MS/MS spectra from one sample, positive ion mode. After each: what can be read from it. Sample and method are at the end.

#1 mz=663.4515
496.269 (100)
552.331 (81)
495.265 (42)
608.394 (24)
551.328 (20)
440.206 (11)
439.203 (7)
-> Likely Tris(2,4-di-tert-butylphenyl)phosphate, CC(C)(C)c1ccc(OP(=O)(Oc2ccc(C(C)(C)C)cc2C(C)(C)C)Oc2ccc(C(C)(C)C)cc2C(C)(C)C)c(C(C)(C)C)c1 (C42H63O4P, [M+H]+). Retention time: 21.2 min.

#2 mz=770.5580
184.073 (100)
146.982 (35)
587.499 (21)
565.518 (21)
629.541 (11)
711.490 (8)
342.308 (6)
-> Tentative composition C43H79NO8P+. The selected precursor is its M+2 isotope peak. Retention time: 21.2 min.

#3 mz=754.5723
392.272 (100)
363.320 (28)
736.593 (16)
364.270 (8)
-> Tentative composition C43H81NO7P+. Retention time: 22.5 min.

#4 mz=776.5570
392.315 (100) C24H42NO3+
385.283 (30)
758.620 (16)
184.096 (5) C9H14NO3+
-> The ion is C45H79NO7P+. Likely class: Glycerophospholipids. This scan alone may not settle the call. Retention time: 21.5 min.

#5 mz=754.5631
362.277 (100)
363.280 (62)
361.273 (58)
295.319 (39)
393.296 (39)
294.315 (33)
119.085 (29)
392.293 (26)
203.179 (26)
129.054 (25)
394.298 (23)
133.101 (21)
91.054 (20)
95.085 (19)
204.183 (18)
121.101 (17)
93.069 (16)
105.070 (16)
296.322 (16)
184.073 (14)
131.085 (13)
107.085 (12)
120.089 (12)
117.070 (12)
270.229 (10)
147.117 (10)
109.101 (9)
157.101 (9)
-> Small ions: 157.101 C12H13+, 147.117 C11H15+, 133.101 C10H13+, 131.085 C10H11+, 129.054 C6H9O3+, 121.101 C9H13+, 119.085 C9H11+, 117.070 C9H9+, 109.101 C8H13+, 107.085 C8H11+, 105.070 C8H9+, 95.085 C7H11+, 93.069 C7H9+, 91.054 C7H7+. Possible markers: 91.054 (benzyl or tropylium). Retention time: 21.9 min.

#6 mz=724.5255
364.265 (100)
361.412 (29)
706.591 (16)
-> Tentative composition C41H75NO7P+. This scan alone may not settle the call. Retention time: 20.2 min.

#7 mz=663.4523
608.436 (100) C39H61O3P+•
607.632 (21)
552.366 (12)
-> Likely Tris(2,4-di-tert-butylphenyl)phosphate, CC(C)(C)c1ccc(OP(=O)(Oc2ccc(C(C)(C)C)cc2C(C)(C)C)Oc2ccc(C(C)(C)C)cc2C(C)(C)C)c(C(C)(C)C)c1 (C42H63O4P, [M+H]+). Likely class: Organic phosphoric acids and derivatives. This scan alone may not settle the call. Retention time: 21.3 min.
Structure candidates for C42H63O4P [M+H]+, most likely first: Tris(2,4-di-tert-butylphenyl)phosphate, CC(C)(C)c1ccc(OP(=O)(Oc2ccc(C(C)(C)C)cc2C(C)(C)C)Oc2ccc(C(C)(C)C)cc2C(C)(C)C)c(C(C)(C)C)c1 (77%); not listed (23%)

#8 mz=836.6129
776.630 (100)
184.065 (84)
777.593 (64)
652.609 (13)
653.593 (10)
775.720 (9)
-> Likely formula C48H86NO8P ([M+H]+, ion C48H87NO8P+). This scan alone may not settle the call. Retention time: 21.5 min.

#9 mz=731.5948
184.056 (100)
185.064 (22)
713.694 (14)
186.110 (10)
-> Tentative composition C41H82N2O6P+. The selected precursor is its M+2 isotope peak. Retention time: 18.6 min.

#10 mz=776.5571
392.305 (100)
385.298 (31) C25H39NO2+•
758.642 (17)
184.116 (6)
-> The ion is C45H79NO7P+. Likely class: Glycerophospholipids. This scan alone may not settle the call. Retention time: 21.7 min.

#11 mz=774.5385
184.073 (100)
731.498 (20) C41H73NaO7P+ (C2H5N lost)
633.522 (17)
185.077 (17)
164.008 (14) C2H8NNaO4P+
120.966 (9)
463.221 (8) C23H37NaO6P+
307.299 (5) C21H39O+
-> Tentative composition C43H78NNaO7P+. This scan alone may not settle the call. Retention time: 22.0 min.

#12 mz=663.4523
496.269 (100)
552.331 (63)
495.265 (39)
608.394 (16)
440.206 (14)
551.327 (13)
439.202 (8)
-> Likely Tris(2,4-di-tert-butylphenyl)phosphate, CC(C)(C)c1ccc(OP(=O)(Oc2ccc(C(C)(C)C)cc2C(C)(C)C)Oc2ccc(C(C)(C)C)cc2C(C)(C)C)c(C(C)(C)C)c1 (C42H63O4P, [M+H]+). Retention time: 21.3 min.

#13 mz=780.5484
597.484 (100)
721.477 (58) C39H71NaO8P+ (C3H9N lost)
146.982 (55) C2H5NaO4P+
780.550 (37) precursor
575.502 (29) C37H67O4+
184.073 (5)
-> Likely formula C42H80NO8P ([M+Na]+, ion C42H80NNaO8P+). Likely class: Glycerophospholipids. Retention time: 19.1 min.

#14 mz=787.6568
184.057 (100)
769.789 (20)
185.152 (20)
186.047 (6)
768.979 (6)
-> Tentative composition C45H90N2O6P+. The selected precursor is its M+2 isotope peak. Retention time: 22.2 min.

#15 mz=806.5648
623.501 (100)
747.493 (53) C41H73NaO8P+ (C3H9N lost)
146.982 (37) C2H5NaO4P+
806.566 (31) precursor
601.518 (21) C39H69O4+
184.073 (15)
-> Probably PC 36:3, C44H82NO8P, as [M+Na]+. Retention time: 19.8 min.

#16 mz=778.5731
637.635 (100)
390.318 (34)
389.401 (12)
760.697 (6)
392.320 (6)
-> The ion is C45H81NO7P+. This scan alone may not settle the call. Some main peaks are unassigned, so the spectrum may be mixed. Retention time: 21.8 min.

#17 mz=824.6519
184.016 (100) C7H7NO3P+
765.599 (65) C45H84NO6P+•
824.663 (18)
764.743 (16)
641.569 (11)
683.503 (6)
795.325 (5)
185.053 (4)
-> Likely formula C48H90NO7P ([M+H]+, ion C48H91NO7P+). This scan alone may not settle the call. Retention time: 22.5 min.

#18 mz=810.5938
146.982 (100) C2H5NaO4P+
627.532 (72)
184.073 (68)
605.551 (46) C39H73O4+
751.524 (23) C41H77NaO8P+ (C3H9N lost)
628.536 (22)
606.555 (14)
810.599 (10) precursor
752.529 (8)
467.253 (6) C23H41NaO6P+
-> Tentative composition C44H86NNaO8P+. This scan alone may not settle the call. Retention time: 22.0 min.

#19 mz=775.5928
146.982 (100)
592.528 (66) C37H70NO4+ (C5H14NO4P lost)
570.546 (52) C35H72NO4+
716.521 (14) C39H75NO8P+ (C3H9N lost)
474.296 (7) C24H45NO6P+
184.073 (6) C5H15NO4P+
775.595 (5) precursor
-> Tentative composition C42H84N2O8P+. This scan alone may not settle the call. Retention time: 19.4 min.

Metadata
Organism: Homo sapiens
Instrument: LTQ Velos ETD
Material: blood plasma
Method: LC-MS/MS lipidomics positive mode
Clinical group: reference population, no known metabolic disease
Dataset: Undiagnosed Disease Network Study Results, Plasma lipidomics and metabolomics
